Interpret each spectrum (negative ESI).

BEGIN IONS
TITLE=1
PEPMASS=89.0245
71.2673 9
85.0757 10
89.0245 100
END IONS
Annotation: Tentative composition C3H5O3-. A better scan would help confirm this. RT = 8.0 min Energy setting: 57.

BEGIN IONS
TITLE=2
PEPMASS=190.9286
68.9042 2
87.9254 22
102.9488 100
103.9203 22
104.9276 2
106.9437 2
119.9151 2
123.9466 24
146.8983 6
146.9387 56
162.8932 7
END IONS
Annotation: Likely inorganic or metal-containing ion. RT = 8.1 min Energy setting: 57.

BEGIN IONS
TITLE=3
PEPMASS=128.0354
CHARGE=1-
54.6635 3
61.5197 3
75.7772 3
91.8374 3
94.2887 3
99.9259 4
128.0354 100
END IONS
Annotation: Ion formula C5H6NO3-; adduct and structure open. A better scan would help confirm this. RT = 7.9 min Energy setting: 57.

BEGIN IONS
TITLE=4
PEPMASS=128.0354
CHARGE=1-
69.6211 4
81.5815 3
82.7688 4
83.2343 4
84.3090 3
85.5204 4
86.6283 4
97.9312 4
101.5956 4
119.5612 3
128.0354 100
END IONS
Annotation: Ion formula C5H6NO3-; adduct and structure open. A better scan would help confirm this. RT = 8.0 min Energy setting: 57.

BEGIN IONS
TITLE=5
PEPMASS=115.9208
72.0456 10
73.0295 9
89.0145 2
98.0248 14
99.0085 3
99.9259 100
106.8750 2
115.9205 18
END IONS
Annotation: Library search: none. Formula: undetermined. RT = 8.2 min Energy setting: 57.

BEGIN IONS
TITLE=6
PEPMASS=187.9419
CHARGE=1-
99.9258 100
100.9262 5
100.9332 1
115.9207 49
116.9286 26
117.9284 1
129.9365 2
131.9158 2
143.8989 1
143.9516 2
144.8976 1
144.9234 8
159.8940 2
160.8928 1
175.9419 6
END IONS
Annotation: Likely inorganic or metal-containing ion. RT = 8.2 min Energy setting: 57.

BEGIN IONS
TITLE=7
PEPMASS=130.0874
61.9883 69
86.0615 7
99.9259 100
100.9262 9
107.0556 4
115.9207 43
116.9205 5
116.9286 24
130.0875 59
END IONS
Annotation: Tentative composition C6H12NO2-. Some main peaks are unassigned, so the spectrum may be mixed. The spectrum may be mixed. RT = 7.9 min Energy setting: 57.

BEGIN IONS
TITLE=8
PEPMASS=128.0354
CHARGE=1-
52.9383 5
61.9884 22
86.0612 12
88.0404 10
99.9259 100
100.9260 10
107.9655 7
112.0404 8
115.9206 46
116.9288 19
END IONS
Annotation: Tentative composition C5H6NO3-. Some main peaks are unassigned, so the spectrum may be mixed. RT = 8.2 min Energy setting: 57.

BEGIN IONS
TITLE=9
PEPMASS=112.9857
51.0005 2
68.9958 100 CF3- loss of CO2
82.8827 2
101.0493 2
112.9856 5 precursor
END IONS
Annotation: Tentatively Trifluoroacetic acid, O=C(O)C(F)(F)F (C2HF3O2, [M-H]-). Class: Carboxylic acids and derivatives. RT = 8.1 min Energy setting: 57.
Ranked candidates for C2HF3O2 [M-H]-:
60% Trifluoroacetic acid, O=C(O)C(F)(F)F
7% 2,2-difluoro-2-hydroxyacetyl fluoride, O=C(F)C(O)(F)F
5% 3,3,4-trifluorodioxetane, FC1OOC1(F)F
28% not listed

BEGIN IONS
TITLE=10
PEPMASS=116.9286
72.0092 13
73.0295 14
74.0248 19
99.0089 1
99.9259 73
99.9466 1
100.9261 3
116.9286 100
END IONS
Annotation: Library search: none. Formula: undetermined. RT = 8.2 min Energy setting: 57.

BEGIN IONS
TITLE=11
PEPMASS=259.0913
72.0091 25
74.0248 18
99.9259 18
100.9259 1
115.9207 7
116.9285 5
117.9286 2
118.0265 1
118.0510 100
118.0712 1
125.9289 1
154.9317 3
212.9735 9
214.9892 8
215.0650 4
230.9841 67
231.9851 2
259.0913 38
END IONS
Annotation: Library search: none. Formula: undetermined. RT = 8.2 min Energy setting: 57.

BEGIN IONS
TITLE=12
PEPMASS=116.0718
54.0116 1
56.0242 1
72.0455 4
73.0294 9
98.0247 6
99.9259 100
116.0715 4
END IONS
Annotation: Ion formula C5H10NO2-; adduct and structure open. Some main peaks are unassigned, so the spectrum may be mixed. The spectrum may be mixed. RT = 8.0 min Energy setting: 57.

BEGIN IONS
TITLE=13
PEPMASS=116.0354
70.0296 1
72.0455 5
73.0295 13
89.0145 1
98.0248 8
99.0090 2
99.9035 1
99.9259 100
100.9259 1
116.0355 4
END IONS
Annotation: Ion formula C4H6NO3-; adduct and structure open. Some main peaks are unassigned, so the spectrum may be mixed. The spectrum may be mixed. RT = 7.9 min Energy setting: 57.

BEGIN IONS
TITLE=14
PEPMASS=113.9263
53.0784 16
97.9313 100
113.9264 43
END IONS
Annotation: Likely inorganic or metal-containing ion. A better scan would help confirm this. RT = 7.9 min Energy setting: 57.

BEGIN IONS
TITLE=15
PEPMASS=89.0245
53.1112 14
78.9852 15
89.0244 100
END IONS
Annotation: Tentative composition C3H5O3-. A better scan would help confirm this. RT = 8.1 min Energy setting: 57.

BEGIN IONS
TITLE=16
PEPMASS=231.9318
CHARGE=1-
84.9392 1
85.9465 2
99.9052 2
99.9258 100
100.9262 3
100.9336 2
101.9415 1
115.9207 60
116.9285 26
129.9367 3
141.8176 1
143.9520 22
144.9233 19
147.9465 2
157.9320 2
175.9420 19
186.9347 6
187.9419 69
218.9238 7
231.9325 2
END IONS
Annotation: Likely inorganic or metal-containing ion. RT = 8.2 min Energy setting: 57.

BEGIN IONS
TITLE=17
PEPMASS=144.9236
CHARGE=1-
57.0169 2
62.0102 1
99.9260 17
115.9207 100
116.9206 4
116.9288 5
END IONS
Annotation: Likely inorganic or metal-containing ion. RT = 8.0 min Energy setting: 57.

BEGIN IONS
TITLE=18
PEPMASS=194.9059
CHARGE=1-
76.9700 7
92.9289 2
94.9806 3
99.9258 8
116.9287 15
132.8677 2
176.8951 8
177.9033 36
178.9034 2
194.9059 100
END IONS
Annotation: Likely inorganic or metal-containing ion. RT = 8.0 min Energy setting: 57.

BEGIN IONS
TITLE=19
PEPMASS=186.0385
72.0092 24 C2H2NO2-
74.0248 23 C2H4NO2- glycinate
97.9315 9
99.9258 14
113.9265 5
114.9343 2
115.9209 4
116.9284 1
118.0278 2
118.0296 1
118.0511 100 C4H8NO3- loss of CHNaO2
118.0713 1
118.0791 2
119.0549 2
145.0980 2
173.9480 1
186.0385 3 precursor
END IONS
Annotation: Likely threonine, CC(O)C(N)C(=O)O (C4H9NO3, [M-H+HCOONa]-). Another ion of the same compound would help confirm this. RT = 8.2 min Energy setting: 57.

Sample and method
Organism listed for the study: Eggerthella lenta
MS platform: Thermo Q Exactive HF hybrid Orbitrap
Run details: strain: 2243; time point: TP4; time: 56
Project: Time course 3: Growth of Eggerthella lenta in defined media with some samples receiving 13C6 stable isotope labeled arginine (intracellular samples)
